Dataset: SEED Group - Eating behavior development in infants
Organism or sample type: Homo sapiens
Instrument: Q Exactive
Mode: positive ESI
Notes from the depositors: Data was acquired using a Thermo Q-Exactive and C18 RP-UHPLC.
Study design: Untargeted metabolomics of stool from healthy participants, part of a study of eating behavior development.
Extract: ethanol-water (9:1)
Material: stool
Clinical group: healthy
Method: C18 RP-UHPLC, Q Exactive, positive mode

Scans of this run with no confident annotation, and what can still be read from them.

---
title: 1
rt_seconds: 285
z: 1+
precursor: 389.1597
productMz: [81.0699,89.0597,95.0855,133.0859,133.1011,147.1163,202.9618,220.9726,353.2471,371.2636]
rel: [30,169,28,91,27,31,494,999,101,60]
annotation: [null,"C4H9O2+",null,null,null,null,"C4H4NaO6S+","C4H6NaO7S+",null,null]
Result: Best ion formula, uncertain: C16H30NaO7S+.
Chance of each structure for C16H30O7S [M+Na]+: 1,4-di(hexan-2-yloxy)-1,4-dioxobutane-2-sulfonic acid, CCCCC(C)OC(=O)CC(C(=O)OC(C)CCCC)S(=O)(=O)O: 10% | CC(C)CC(C)OC(=O)CC(C(=O)OC(C)CC(C)C)S(=O)(=O)O: 5% | not listed: 85%

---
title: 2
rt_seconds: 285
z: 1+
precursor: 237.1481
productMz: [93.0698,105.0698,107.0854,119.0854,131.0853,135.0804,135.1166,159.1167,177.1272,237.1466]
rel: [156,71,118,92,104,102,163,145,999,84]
annotation: ["C7H9+","C8H9+","C8H11+","C9H11+","C10H11+","C9H11O+","C10H15+","C12H15+","C12H17O+","C14H21O3+ (precursor)"]
Result: Likely formula C14H20O3 ([M+H]+, ion C14H21O3+).

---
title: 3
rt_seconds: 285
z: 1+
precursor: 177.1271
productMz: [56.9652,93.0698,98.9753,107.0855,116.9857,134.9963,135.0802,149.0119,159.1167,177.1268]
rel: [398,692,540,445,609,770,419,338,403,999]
annotation: [null,"C7H9+",null,"C8H11+",null,null,"C9H11O+",null,"C12H15+","C12H17O+ (precursor)"]
Result: Composition C12H17O+; not identified further.

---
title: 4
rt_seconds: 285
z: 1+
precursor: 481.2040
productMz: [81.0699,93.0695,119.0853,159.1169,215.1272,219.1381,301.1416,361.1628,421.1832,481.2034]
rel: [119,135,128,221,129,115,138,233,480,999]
annotation: ["C6H9+","C7H9+","C9H11+","C12H15+","C11H19O4+","C14H19O2+","C16H22NaO4+","C18H26NaO6+","C20H30NaO8+","C22H34NaO10+ (precursor)"]
Result: Likely formula C22H34O10 ([M+Na]+, ion C22H34NaO10+).

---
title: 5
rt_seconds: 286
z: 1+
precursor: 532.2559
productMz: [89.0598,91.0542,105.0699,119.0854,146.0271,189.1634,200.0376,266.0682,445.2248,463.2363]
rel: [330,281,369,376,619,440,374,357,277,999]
annotation: ["C4H9O2+","C7H7+","C8H9+","C9H11+","C5H8NO2S+","C14H21+","C8H10NO3S+","C9H16NO6S+","C22H37O7S+","C22H39O8S+"]
Result: Best ion formula, uncertain: C25H42NO9S+.

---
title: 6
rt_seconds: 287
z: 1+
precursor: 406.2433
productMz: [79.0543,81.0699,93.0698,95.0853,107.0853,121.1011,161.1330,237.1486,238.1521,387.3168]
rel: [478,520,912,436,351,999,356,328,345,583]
annotation: ["C6H7+","C6H9+","C7H9+","C7H11+","C8H11+","C9H13+","C12H17+",null,null,null]
Result: Likely formula C19H32O8 ([M+NH4]+, ion C19H36NO8+).

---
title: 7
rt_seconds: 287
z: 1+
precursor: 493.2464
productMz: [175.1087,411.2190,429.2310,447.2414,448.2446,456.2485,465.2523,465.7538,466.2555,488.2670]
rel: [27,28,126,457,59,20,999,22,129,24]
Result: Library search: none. No formula scored well. Mass differences fit CO to 465.2523, CH2O2 to 447.2414, CH2O2 + H2O to 429.2310.

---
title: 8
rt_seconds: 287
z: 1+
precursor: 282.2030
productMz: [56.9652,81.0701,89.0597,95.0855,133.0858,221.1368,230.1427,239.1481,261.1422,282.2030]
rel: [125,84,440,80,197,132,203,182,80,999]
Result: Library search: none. No formula scored well. By mass alone: 89.0597 C4H9O2+, 81.0701 C6H9+.

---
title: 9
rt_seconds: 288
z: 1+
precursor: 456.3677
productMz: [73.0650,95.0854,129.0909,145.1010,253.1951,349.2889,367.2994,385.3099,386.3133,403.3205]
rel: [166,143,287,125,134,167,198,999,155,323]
annotation: ["C4H9O+","C7H11+","C7H13O2+","C11H13+",null,null,"C26H39O+","C26H41O2+",null,"C26H43O3+"]
Result: Tentatively CC(O)C(O)CCC(C)C1CCC2C3C(O)CC4CC(O)CCC4(C)C3CC(O)C12C or a related isomer (C26H46O5, [M+NH4]+). Class: Steroids and steroid derivatives.
Chance of each structure for C26H46O5 [M+NH4]+: CC(O)C(O)CCC(C)C1CCC2C3C(O)CC4CC(O)CCC4(C)C3CC(O)C12C: 22% | CC(CCC(O)CCO)C1CCC2C3C(O)CC4CC(O)CCC4(C)C3CC(O)C12C: 13% | not listed: 65%

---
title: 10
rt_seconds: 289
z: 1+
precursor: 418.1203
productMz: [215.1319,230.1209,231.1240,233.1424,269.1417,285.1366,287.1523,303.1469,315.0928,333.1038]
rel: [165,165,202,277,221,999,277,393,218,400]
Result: Reads as metal adduct ion.

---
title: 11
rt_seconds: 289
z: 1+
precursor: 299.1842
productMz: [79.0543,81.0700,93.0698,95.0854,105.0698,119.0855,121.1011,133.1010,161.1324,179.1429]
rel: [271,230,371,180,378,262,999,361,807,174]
annotation: ["C6H7+","C6H9+","C7H9+","C7H11+","C8H9+","C9H11+","C9H13+",null,"C12H17+","C12H19O+"]
Result: Likely formula C16H26O5 ([M+H]+, ion C16H27O5+).

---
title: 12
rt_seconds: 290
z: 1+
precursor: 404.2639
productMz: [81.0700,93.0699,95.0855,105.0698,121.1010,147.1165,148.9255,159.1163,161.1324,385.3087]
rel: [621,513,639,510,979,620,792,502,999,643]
annotation: ["C6H9+","C7H9+","C7H11+","C8H9+","C9H13+","C11H15+",null,"C12H15+","C12H17+",null]
Result: Likely formula C20H34O7 ([M+NH4]+, ion C20H38NO7+).

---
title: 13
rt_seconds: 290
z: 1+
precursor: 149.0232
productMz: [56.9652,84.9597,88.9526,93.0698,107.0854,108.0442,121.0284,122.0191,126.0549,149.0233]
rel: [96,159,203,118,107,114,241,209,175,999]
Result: Composition C8H5O3+; not identified further. A better scan would help confirm this.

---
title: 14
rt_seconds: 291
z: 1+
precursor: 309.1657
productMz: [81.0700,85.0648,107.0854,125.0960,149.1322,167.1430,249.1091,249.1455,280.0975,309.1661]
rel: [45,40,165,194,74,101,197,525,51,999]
annotation: ["C6H9+","C5H9O+","C8H11+","C8H13O+","C11H17+","C11H19O+","C12H18NaO4+","C13H22NaO3+",null,"C15H26NaO5+ (precursor)"]
Result: Best ion formula, uncertain: C15H26NaO5+. A better scan would help confirm this.

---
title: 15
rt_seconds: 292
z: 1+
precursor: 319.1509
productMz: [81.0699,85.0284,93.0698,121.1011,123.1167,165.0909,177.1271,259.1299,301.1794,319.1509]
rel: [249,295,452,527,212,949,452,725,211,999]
annotation: ["C6H9+","C4H5O2+","C7H9+","C9H13+","C9H15+","C10H13O2+","C12H17O+","C14H20NaO3+",null,"C16H24NaO5+ (precursor)"]
Result: Likely formula C16H24O5 ([M+Na]+, ion C16H24NaO5+).
